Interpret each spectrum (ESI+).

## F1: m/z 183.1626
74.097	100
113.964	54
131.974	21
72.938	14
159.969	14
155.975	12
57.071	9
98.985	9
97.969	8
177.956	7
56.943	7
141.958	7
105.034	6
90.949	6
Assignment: Low-mass fragments fit 74.097 C4H12N+. tR 0.3 min.

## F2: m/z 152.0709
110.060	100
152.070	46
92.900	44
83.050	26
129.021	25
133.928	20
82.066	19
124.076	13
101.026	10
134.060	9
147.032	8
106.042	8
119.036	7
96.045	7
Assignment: Mass differences fit CO to 124.076, C2H2O to 110.060. C8H10NO2+; most likely C8H9NO2 as [M+H]+. No structure assigned. Estimated probability 0.90. tR 0.4 min.
Chance of each structure for C8H9NO2 [M+H]+: 0.10 3-Acetamidophenol, CC(=O)Nc1cccc(O)c1; 0.05 Acetaminophen, CC(=O)Nc1ccc(O)cc1; 0.85 other

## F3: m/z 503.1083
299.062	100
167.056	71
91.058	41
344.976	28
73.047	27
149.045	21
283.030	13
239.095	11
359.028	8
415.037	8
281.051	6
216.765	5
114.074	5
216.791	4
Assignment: Likely siloxane background ion. Estimated probability 0.95. tR 0.4 min.

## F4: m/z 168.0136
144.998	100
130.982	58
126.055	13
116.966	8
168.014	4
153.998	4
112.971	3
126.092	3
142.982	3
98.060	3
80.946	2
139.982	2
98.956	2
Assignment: Likely inorganic or metal-containing ion. This scan alone may not settle the call. Estimated probability 0.78. tR 0.7 min.

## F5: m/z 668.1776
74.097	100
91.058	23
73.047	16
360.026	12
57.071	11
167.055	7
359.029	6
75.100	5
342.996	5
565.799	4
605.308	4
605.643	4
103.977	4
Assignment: Low-mass fragments fit 74.097 C4H12N+, 57.071 C4H9+. tR 0.8 min.

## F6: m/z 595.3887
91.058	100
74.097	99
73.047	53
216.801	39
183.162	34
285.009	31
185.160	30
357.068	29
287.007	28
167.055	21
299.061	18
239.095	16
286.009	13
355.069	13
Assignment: Low-mass fragments fit 74.097 C4H12N+. tR 1.0 min.

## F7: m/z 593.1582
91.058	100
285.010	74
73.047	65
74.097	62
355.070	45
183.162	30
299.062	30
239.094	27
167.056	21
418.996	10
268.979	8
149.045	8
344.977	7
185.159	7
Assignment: Likely siloxane background ion. Estimated probability 0.95. tR 1.1 min.

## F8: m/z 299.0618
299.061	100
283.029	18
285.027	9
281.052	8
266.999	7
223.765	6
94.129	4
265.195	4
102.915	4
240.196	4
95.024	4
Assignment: Mass differences fit H2O to 281.052. Low-mass fragments fit 95.024 C4H3N2O+. tR 1.2 min.

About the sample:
Acquired on: Q Exactive HF
Study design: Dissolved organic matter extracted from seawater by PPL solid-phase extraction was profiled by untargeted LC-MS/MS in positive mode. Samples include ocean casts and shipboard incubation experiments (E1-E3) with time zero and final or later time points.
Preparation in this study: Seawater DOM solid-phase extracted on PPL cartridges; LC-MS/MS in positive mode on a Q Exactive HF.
Run type: pooled QC
Method: LC-MS/MS positive mode, Q Exactive HF
Study: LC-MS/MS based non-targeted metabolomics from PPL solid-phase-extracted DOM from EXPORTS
